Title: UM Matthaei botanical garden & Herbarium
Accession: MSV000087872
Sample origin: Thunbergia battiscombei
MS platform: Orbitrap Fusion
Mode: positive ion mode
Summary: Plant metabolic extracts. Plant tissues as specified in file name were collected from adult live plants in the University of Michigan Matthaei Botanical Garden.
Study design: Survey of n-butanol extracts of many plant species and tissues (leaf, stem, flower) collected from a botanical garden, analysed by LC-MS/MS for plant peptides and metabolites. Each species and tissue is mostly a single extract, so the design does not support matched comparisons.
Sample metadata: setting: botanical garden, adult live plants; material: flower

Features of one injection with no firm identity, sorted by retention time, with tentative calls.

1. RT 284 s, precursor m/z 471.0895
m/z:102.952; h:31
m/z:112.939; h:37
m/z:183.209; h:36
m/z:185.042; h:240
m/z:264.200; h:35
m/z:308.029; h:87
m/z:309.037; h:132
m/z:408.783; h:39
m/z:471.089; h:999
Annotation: [M+Na]+ of C21H20O11; a weak lead is Kaempferol-3-O-glucoside, O=c1c(OC2OC(CO)C(O)C(O)C2O)c(-c2ccc(O)cc2)oc2cc(O)cc(O)c12 or something close to it. Class: Flavonoids. Estimated probability 0.63.
Peaks:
185.042 = C6H10NaO5+
308.029 = C15H9NaO6+•
309.037 = C15H10NaO6+ loss of C6H10O5
471.089 = precursor
Ranked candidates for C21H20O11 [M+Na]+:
Kaempferol-3-O-glucoside, O=c1c(OC2OC(CO)C(O)C(O)C2O)c(-c2ccc(O)cc2)oc2cc(O)cc(O)c12, p=63%
kaempferol 3-O-glucofuranoside, O=c1c(OC2OC(C(O)CO)C(O)C2O)c(-c2ccc(O)cc2)oc2cc(O)cc(O)c12, p=5%
none of these, p=32%

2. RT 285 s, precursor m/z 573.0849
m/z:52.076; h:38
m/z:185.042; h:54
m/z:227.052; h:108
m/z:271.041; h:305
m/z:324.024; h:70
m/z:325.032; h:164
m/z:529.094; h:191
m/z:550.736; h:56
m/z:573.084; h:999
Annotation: [M+Na]+ of C24H22O15; a weak lead is Quercetin 3-O-malonylglucoside, O=C(O)CC(=O)OCC1OC(Oc2c(-c3ccc(O)c(O)c3)oc3cc(O)cc(O)c3c2=O)C(O)C(O)C1O or something close to it. Class: Flavonoids. Estimated probability 0.54.
Peaks:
185.042 = C6H10NaO5+
227.052 = C8H12NaO6+
271.041 = C9H12NaO8+
324.024 = C15H9NaO7+•
325.032 = C15H10NaO7+
529.094 = C23H22NaO13+ loss of CO2
573.084 = precursor
Ranked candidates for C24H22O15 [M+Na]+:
Quercetin 3-O-malonylglucoside, O=C(O)CC(=O)OCC1OC(Oc2c(-c3ccc(O)c(O)c3)oc3cc(O)cc(O)c3c2=O)C(O)C(O)C1O, p=54%
O=C(O)CC(=O)OC1C(O)C(CO)OC(Oc2c(-c3ccc(O)c(O)c3)oc3cc(O)cc(O)c3c2=O)C1O, p=7%
O=C(O)CC(=O)OC1C(Oc2c(-c3ccc(O)c(O)c3)oc3cc(O)cc(O)c3c2=O)OC(CO)C(O)C1O, p=5%
none of these, p=34%

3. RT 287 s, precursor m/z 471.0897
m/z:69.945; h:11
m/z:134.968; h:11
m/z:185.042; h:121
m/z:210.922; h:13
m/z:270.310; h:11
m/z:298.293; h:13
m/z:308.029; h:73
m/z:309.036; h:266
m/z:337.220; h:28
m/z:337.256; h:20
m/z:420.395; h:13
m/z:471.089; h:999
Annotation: [M+Na]+ of C21H20O11; probably Kaempferol-3-O-glucoside, O=c1c(OC2OC(CO)C(O)C(O)C2O)c(-c2ccc(O)cc2)oc2cc(O)cc(O)c12 or a near isomer. Class: Flavonoids. Estimated probability 0.80.
Peaks:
134.968 = C4NaO4+
185.042 = C6H10NaO5+
308.029 = C15H9NaO6+•
309.036 = C15H10NaO6+ loss of C6H10O5
471.089 = precursor
Ranked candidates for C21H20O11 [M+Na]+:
Kaempferol-3-O-glucoside, O=c1c(OC2OC(CO)C(O)C(O)C2O)c(-c2ccc(O)cc2)oc2cc(O)cc(O)c12, p=80%
kaempferol 3-O-glucofuranoside, O=c1c(OC2OC(C(O)CO)C(O)C2O)c(-c2ccc(O)cc2)oc2cc(O)cc(O)c12, p=4%
none of these, p=16%

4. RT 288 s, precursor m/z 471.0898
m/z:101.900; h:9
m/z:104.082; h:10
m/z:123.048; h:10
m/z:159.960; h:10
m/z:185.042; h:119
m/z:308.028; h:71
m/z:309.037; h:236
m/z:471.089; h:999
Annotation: [M+Na]+ of C21H20O11; probably Kaempferol-3-O-glucoside, O=c1c(OC2OC(CO)C(O)C(O)C2O)c(-c2ccc(O)cc2)oc2cc(O)cc(O)c12 or a near isomer. Class: Flavonoids. Estimated probability 0.82.
Peaks:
185.042 = C6H10NaO5+
308.028 = C15H9NaO6+•
309.037 = C15H10NaO6+ loss of C6H10O5
471.089 = precursor
Ranked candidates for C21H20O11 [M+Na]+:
Kaempferol-3-O-glucoside, O=c1c(OC2OC(CO)C(O)C(O)C2O)c(-c2ccc(O)cc2)oc2cc(O)cc(O)c12, p=82%
kaempferol 3-O-glucofuranoside, O=c1c(OC2OC(C(O)CO)C(O)C2O)c(-c2ccc(O)cc2)oc2cc(O)cc(O)c12, p=4%
none of these, p=14%

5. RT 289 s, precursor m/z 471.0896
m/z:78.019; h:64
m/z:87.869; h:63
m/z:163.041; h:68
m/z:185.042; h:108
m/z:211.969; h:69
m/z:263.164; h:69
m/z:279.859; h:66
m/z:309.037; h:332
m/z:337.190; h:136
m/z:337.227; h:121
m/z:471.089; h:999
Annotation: C21H20NaO11+; most likely C21H20O11 as [M+Na]+. No structure assigned.

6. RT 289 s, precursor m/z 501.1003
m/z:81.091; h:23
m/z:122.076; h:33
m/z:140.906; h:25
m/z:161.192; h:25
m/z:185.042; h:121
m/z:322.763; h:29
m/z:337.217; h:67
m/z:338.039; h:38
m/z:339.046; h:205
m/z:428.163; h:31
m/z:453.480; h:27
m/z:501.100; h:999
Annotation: Ion formula probably C22H22NaO12+. This scan alone may not settle the call.

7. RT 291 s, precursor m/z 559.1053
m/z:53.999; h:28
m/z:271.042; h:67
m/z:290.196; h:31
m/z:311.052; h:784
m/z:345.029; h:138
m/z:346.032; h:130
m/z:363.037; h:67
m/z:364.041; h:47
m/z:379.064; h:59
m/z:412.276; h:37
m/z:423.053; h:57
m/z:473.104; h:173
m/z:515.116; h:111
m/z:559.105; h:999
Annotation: [M+Na]+ of C24H24O14; a weak lead is O=C(O)CC(=O)OCC1OC(Oc2cc(O)c3c(c2)OC(c2ccc(O)c(O)c2)CC3=O)C(O)C(O)C1O or something close to it. Estimated probability 0.50.
Peaks:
271.042 = C9H12NaO8+
311.052 = C15H12NaO6+
345.029 = C9H13O14+
346.032 = C16H10O9+•
379.064 = C15H16NaO10+ loss of C9H8O4
423.053 = C16H16NaO12+ loss of C8H8O2
473.104 = C21H22NaO11+ loss of C3H2O3
515.116 = C23H24NaO12+ loss of CO2
559.105 = precursor
Ranked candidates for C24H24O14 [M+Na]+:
O=C(O)CC(=O)OCC1OC(Oc2cc(O)c3c(c2)OC(c2ccc(O)c(O)c2)CC3=O)C(O)C(O)C1O, p=30%
O=C(O)CC(=O)OCC1OC(Oc2ccc3c(c2O)OC(c2ccc(O)c(O)c2)CC3=O)C(O)C(O)C1O (in silico), p=4%
O=C(O)CC(=O)OCC1OC(OC2=C(c3ccc(O)c(O)c3)OC3C=C(O)C=C(O)C3=C2)C(O)C(O)C1O, p=4%
O=C(O)CC(=O)OCC1OC(Oc2cc(O)cc3c2C(=O)CC(c2ccc(O)c(O)c2)O3)C(O)C(O)C1O (in silico), p=3%
none of these, p=59%

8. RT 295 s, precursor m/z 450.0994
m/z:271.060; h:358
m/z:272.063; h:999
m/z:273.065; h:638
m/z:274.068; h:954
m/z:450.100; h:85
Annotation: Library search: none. No formula scored well. Losses from the precursor: C6H8O6 to 274.068.

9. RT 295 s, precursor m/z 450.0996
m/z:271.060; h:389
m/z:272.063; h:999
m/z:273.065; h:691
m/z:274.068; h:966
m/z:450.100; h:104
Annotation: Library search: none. No formula scored well. Losses from the precursor: C6H8O6 to 274.068.

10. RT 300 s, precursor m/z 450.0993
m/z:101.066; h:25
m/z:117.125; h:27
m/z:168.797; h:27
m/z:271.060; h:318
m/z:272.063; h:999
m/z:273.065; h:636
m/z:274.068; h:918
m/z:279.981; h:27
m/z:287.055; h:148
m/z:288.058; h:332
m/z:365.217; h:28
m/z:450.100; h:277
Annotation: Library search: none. No formula scored well. Losses from the precursor: C6H8O6 to 274.068.

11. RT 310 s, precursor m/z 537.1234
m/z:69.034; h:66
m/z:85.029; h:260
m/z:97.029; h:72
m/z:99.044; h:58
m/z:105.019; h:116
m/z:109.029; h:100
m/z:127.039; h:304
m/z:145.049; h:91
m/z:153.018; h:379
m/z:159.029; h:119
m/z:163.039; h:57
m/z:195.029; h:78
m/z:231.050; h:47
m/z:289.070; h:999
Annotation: [M+H]+ of C24H24O14; a weak lead is O=C(O)CC(=O)OCC1OC(Oc2cc(O)c3c(c2)OC(c2ccc(O)c(O)c2)CC3=O)C(O)C(O)C1O or something close to it. Class: Flavonoids. Estimated probability 0.53.
Peaks:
69.034 = C4H5O+
85.029 = C4H5O2+
97.029 = C5H5O2+
99.044 = C5H7O2+
105.019 = C3H5O4+
109.029 = C6H5O2+
127.039 = C6H7O3+
145.049 = C6H9O4+
153.018 = C7H5O4+
159.029 = C6H7O5+
163.039 = C9H7O3+
195.029 = C9H7O5+
231.050 = C9H11O7+
289.070 = C15H13O6+
Ranked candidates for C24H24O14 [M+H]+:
O=C(O)CC(=O)OCC1OC(Oc2cc(O)c3c(c2)OC(c2ccc(O)c(O)c2)CC3=O)C(O)C(O)C1O, p=38%
O=C(O)CC(=O)OCC1OC(Oc2cc(O)cc3c2C(=O)CC(c2ccc(O)c(O)c2)O3)C(O)C(O)C1O (in silico), p=6%
none of these, p=56%

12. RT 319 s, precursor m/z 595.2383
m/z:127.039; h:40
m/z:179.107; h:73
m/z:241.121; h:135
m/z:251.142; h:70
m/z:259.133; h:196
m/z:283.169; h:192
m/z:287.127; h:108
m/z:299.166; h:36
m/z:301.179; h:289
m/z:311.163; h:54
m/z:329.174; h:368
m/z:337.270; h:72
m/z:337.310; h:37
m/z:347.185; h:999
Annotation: C29H39O13+; most likely C29H38O13 as [M+H]+. No structure assigned. Class: Prenol lipids. Estimated probability 0.85.
Peaks:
127.039 = C6H7O3+
179.107 = C11H15O2+
241.121 = C16H17O2+
259.133 = C16H19O3+
283.169 = C19H23O2+
287.127 = C17H19O4+
301.179 = C19H25O3+
311.163 = C20H23O3+
329.174 = C20H25O4+
347.185 = C20H27O5+

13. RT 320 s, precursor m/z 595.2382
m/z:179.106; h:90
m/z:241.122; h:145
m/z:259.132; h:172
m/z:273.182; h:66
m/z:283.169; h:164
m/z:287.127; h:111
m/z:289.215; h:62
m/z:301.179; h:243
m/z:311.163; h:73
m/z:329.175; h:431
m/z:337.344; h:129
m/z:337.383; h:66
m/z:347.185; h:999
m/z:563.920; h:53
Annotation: C29H39O13+; most likely C29H38O13 as [M+H]+. No structure assigned. Class: Prenol lipids. Estimated probability 0.84.
Peaks:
179.106 = C11H15O2+
241.122 = C16H17O2+
259.132 = C16H19O3+
283.169 = C19H23O2+
287.127 = C17H19O4+
289.215 = C19H29O2+
301.179 = C19H25O3+
329.175 = C20H25O4+
347.185 = C20H27O5+

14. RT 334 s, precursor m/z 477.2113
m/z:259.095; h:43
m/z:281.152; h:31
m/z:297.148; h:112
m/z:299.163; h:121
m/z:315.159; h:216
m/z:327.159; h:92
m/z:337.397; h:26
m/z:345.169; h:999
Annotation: Ion formula probably C25H33O9+. Estimated probability 0.74.
Peaks:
297.148 = C19H21O3+ loss of C6H12O6
315.159 = C19H23O4+ loss of C6H10O5
327.159 = C20H23O4+ loss of C5H10O5
345.169 = C20H25O5+ loss of C5H8O4

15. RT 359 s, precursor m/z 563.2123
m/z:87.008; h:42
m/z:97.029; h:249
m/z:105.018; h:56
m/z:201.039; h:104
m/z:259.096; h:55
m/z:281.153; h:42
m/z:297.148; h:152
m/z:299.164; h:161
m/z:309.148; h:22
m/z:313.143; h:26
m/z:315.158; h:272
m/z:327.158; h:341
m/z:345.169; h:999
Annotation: C28H35O12+; most likely C28H34O12 as [M+H]+. No structure assigned. Estimated probability 0.89.
Peaks:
87.008 = C3H3O3+
97.029 = C5H5O2+
105.018 = C3H5O4+
201.039 = C8H9O6+
259.096 = C15H15O4+
281.153 = C19H21O2+
297.148 = C19H21O3+
299.164 = C19H23O3+
315.158 = C19H23O4+
327.158 = C20H23O4+
345.169 = C20H25O5+
